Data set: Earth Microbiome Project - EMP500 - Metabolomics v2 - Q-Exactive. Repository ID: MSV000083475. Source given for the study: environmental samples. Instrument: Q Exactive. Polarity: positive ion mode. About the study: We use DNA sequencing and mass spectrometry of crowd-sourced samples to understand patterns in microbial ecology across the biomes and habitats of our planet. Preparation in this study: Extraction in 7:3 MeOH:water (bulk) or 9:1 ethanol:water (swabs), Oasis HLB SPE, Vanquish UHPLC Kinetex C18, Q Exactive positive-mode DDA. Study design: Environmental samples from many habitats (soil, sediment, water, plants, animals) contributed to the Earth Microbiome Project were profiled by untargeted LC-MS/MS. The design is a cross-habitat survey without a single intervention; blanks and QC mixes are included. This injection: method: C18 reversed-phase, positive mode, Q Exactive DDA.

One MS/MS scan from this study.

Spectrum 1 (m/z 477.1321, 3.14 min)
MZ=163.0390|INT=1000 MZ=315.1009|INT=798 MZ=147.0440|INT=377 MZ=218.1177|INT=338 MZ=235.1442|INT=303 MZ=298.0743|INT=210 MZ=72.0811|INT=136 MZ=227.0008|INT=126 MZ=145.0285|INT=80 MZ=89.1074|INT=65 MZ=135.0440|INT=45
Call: C22H25N2O8S+; most likely C22H24N2O8S as [M+H]+. No structure assigned.
Assigned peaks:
- 298.0743: C13H16NO5S+ (loss of C9H9NO3)
- 235.1442: C13H19N2O2+
- 227.0008: C9H7O5S+
- 218.1177: C13H16NO2+
- 163.0390: C9H7O3+
- 147.0440: C9H7O2+
- 145.0285: C9H5O2+
- 135.0440: C8H7O2+
- 89.1074: C4H13N2+
- 72.0811: C4H10N+
